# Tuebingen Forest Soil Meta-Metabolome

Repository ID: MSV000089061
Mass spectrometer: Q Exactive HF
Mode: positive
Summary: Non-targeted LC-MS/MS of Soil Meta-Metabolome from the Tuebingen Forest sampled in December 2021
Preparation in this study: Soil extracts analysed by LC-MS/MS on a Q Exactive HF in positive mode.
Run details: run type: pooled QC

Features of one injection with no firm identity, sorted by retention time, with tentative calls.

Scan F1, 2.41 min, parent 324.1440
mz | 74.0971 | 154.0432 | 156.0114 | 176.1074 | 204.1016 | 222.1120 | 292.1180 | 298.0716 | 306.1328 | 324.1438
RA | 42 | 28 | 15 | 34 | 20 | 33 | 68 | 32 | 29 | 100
label | C4H12N+ | - | - | C11H14NO+ | C12H14NO2+ | C12H16NO3+ | C15H18NO5+ | - | - | C16H22NO6+ (precursor)
ID: Likely formula C16H21NO6 ([M+H]+, ion C16H22NO6+). (p = 0.80)

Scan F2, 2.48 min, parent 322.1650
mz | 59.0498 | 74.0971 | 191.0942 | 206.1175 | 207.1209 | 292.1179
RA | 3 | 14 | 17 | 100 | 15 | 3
label | - | C4H12N+ | C11H13NO2+• | C12H16NO2+ | - | -
ID: Best ion formula, uncertain: C17H24NO5+. (p = 0.68)

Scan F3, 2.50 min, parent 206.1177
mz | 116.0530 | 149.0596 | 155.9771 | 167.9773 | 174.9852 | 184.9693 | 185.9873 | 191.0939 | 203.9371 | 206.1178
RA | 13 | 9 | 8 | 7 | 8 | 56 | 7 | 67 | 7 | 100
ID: Best ion formula, uncertain: C12H16NO2+.

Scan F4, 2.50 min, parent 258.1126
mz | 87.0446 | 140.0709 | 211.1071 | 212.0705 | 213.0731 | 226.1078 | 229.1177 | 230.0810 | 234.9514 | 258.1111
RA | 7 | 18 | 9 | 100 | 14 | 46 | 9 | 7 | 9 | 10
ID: Mass differences fit C2H6O to 212.0705. Low-mass fragments fit 140.0709 C7H10NO2+, 87.0446 C4H7O2+. Formula: undetermined. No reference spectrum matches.

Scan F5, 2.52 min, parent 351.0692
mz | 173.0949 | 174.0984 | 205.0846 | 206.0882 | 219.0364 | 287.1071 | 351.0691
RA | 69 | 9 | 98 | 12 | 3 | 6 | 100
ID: Formula: undetermined. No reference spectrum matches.

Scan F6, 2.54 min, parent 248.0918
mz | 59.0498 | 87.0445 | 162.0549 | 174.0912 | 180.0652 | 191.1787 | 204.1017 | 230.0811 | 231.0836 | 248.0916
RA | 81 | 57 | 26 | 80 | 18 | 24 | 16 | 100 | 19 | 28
label | C3H7O+ | C4H7O2+ | C9H8NO2+ | C11H12NO+ | C9H10NO3+ | - | C12H14NO2+ | C13H12NO3+ | - | C13H14NO4+ (precursor)
ID: Likely formula C13H13NO4 ([M+H]+, ion C13H14NO4+). (p = 0.74)

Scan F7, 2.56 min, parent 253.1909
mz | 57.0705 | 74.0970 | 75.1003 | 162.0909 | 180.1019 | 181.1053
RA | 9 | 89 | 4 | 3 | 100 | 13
label | C4H9+ | C4H12N+ | - | - | C10H14NO2+ | -
ID: Best ion formula, uncertain: C14H25N2O2+. (p = 0.66)

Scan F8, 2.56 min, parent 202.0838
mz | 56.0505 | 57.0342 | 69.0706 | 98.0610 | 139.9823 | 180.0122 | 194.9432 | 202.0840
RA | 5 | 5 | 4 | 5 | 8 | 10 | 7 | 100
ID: Best ion formula, uncertain: C10H13NNaO2+. Another ion of the same compound would help confirm this.

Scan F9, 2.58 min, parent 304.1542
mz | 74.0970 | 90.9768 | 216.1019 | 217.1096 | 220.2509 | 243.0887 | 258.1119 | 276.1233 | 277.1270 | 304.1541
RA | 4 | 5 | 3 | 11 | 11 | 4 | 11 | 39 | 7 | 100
label | C4H12N+ | - | C13H14NO2+ | C13H15NO2+• | - | C14H13NO3+• | C15H16NO3+ | C15H18NO4+ | - | C17H22NO4+ (precursor)
ID: Likely formula C17H21NO4 ([M+H]+, ion C17H22NO4+). (p = 0.82)

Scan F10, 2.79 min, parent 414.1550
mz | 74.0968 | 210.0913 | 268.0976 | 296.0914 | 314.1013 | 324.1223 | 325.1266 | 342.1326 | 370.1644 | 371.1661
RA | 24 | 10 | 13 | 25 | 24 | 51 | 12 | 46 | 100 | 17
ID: Best ion formula, uncertain: C22H24NO7+.

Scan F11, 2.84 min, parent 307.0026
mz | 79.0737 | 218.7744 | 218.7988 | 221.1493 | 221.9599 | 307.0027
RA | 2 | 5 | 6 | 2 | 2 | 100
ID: Composition C10H9ClN4NaO2S+; not identified further. Another ion of the same compound would help confirm this.

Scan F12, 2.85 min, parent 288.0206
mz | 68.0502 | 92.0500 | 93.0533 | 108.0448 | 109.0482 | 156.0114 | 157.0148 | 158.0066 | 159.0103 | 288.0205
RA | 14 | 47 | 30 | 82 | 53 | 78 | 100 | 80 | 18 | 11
label | C4H6N+ | C6H6N+ | - | C6H6NO+ | - | C6H6NO2S+ | - | - | - | C10H11ClN3O3S+ (precursor)
ID: Composition C10H11ClN3O3S+; not identified further. (p = 0.94)

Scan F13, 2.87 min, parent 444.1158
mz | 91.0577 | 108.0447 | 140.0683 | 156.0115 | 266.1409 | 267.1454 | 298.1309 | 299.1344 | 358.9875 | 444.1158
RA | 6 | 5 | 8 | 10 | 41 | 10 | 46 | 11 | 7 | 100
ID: Low-mass fragments fit 108.0447 C6H6NO+. Formula: undetermined. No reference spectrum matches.

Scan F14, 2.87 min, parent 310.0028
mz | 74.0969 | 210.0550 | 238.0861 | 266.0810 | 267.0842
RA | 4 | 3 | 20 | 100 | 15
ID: Composition C10H10ClN3NaO3S+; not identified further. Another ion of the same compound would help confirm this. Some main peaks are unassigned, so the spectrum may be mixed.

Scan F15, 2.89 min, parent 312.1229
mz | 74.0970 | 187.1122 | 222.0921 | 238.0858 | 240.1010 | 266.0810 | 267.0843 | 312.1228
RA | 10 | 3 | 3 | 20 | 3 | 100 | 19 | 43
label | - | - | - | C15H12NO2+ | - | C16H12NO3+ | - | C18H18NO4+ (precursor)
ID: Likely formula C18H17NO4 ([M+H]+, ion C18H18NO4+). (p = 0.90)

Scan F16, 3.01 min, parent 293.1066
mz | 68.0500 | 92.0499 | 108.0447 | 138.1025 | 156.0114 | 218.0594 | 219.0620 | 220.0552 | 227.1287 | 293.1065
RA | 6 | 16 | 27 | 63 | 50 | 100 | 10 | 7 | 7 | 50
label | C4H6N+ | C6H6N+ | C6H6NO+ | C7H12N3+ | C6H6NO2S+ | - | - | C10H10N3OS+ | C13H15N4+ | C13H17N4O2S+ (precursor)
ID: Likely formula C13H16N4O2S ([M+H]+, ion C13H17N4O2S+). (p = 0.98).
Candidates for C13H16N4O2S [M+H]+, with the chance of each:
  4-amino-N-(4,5,6-trimethylpyrimidin-2-yl)benzenesulfonamide, Cc1nc(NS(=O)(=O)c2ccc(N)cc2)nc(C)c1C, p=18%
  CCc1cc(C)nc(NS(=O)(=O)c2ccc(N)cc2)n1, p=8%
  other, p=74%

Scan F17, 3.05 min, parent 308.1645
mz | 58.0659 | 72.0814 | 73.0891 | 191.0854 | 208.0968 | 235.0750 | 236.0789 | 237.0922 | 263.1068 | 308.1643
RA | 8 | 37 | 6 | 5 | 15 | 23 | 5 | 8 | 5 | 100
label | C3H8N+ | C4H10N+ | - | C15H11+ | - | C16H11O2+ | - | C16H13O2+ | C18H15O2+ | C20H22NO2+ (precursor)
ID: Best ion formula, uncertain: C20H22NO2+. (p = 0.51)

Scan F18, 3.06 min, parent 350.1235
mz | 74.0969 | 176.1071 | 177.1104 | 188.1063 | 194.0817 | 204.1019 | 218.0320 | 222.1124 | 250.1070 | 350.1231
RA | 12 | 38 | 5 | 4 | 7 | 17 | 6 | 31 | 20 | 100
label | C4H12N+ | C11H14NO+ | - | - | C10H12NO3+ | C12H14NO2+ | - | C12H16NO3+ | C13H16NO4+ | C17H20NO7+ (precursor)
ID: Best ion formula, uncertain: C17H20NO7+. (p = 0.81)

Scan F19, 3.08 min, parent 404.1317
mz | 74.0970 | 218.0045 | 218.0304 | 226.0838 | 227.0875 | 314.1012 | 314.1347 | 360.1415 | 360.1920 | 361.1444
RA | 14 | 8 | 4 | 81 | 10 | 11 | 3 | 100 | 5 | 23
label | C4H12N+ | - | - | C12H13NNaO2+ | - | C15H17NNaO5+ | - | C17H23NNaO6+ | - | -
ID: Best ion formula, uncertain: C18H23NNaO8+. (p = 0.58)

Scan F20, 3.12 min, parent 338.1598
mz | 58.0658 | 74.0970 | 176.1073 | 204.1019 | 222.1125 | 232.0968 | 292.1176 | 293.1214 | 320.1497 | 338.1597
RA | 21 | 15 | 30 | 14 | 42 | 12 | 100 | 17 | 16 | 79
label | - | - | C11H14NO+ | C12H14NO2+ | C12H16NO3+ | C13H14NO3+ | C15H18NO5+ | - | C17H22NO5+ | C17H24NO6+ (precursor)
ID: Best ion formula, uncertain: C17H24NO6+. This scan alone may not settle the call. (p = 0.89)

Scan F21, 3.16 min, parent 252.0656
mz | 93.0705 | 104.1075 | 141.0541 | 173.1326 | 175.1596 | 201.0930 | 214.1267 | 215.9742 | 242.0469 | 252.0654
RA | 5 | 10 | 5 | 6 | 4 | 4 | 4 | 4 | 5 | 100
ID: Best ion formula, uncertain: C15H10NO3+. May be an in-source fragment.

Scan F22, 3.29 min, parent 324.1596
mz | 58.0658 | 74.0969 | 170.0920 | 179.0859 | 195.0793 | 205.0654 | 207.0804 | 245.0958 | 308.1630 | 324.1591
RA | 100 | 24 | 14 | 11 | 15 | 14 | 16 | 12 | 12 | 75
label | C3H8N+ | C4H12N+ | - | C14H11+ | - | C15H9O+ | C15H11O+ | C18H13O+ | - | C20H22NO3+ (precursor)
ID: Likely formula C20H21NO3 ([M+H]+, ion C20H22NO3+). (p = 0.83)

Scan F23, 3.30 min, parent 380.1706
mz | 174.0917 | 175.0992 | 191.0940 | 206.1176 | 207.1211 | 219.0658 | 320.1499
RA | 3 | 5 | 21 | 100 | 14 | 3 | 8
label | - | - | C11H13NO2+• | C12H16NO2+ | - | - | C17H22NO5+
ID: Likely formula C19H25NO7 ([M+H]+, ion C19H26NO7+). (p = 0.77)

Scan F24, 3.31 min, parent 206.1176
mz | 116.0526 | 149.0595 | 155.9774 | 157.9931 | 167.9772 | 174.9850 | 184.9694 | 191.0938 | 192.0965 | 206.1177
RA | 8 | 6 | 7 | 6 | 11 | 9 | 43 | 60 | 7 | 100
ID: Best ion formula, uncertain: C12H16NO2+.

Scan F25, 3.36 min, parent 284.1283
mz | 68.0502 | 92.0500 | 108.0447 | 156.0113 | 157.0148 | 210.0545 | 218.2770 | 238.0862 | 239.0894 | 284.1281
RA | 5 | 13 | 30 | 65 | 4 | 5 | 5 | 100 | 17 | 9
label | C4H6N+ | C6H6N+ | C6H6NO+ | - | - | C13H8NO2+ | - | C15H12NO2+ | - | C17H18NO3+ (precursor)
ID: Likely formula C17H17NO3 ([M+H]+, ion C17H18NO3+). (p = 0.76)

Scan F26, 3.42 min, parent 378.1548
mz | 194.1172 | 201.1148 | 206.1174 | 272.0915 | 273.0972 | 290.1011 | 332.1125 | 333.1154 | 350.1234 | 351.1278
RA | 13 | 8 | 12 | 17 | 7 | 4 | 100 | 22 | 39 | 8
label | C11H16NO2+ | - | C12H16NO2+ | C15H14NO4+ | - | - | C17H18NO6+ | - | C17H20NO7+ | -
ID: Best ion formula, uncertain: C19H24NO7+. (p = 0.75)

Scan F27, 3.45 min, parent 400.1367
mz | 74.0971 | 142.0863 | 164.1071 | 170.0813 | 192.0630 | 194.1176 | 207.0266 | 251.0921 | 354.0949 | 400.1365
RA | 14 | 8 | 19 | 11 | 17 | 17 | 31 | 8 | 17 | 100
label | C4H12N+ | C7H12NO2+ | C10H14NO+ | C8H12NO3+ | C8H11NNaO3+ | C11H16NO2+ | C8H8NaO5+ | C13H15O5+ | C17H17NNaO6+ | C19H23NNaO7+ (precursor)
ID: Best ion formula, uncertain: C19H23NNaO7+. Another ion of the same compound would help confirm this. (p = 0.74)

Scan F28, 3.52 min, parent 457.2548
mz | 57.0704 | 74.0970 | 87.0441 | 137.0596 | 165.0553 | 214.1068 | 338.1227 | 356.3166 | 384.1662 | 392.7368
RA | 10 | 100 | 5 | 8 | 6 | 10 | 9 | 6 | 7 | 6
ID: Low-mass fragments fit 74.0970 C4H12N+, 57.0704 C4H9+. Tentative formulas, best first: C22H37N2O8+, score 0.33. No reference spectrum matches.

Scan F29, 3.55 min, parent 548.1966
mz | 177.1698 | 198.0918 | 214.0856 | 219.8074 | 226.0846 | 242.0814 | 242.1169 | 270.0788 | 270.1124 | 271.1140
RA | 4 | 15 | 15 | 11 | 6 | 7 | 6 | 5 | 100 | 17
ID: Formula: undetermined. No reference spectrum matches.

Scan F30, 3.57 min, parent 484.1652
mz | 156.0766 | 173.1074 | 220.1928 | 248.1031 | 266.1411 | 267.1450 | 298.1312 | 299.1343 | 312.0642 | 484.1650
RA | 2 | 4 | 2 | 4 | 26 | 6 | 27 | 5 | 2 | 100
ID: Low-mass fragments fit 173.1074 C11H13N2+, 156.0766 C6H10N3O2+. Tentative formulas, best first: C23H26N5O5S+, score 0.11. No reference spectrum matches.
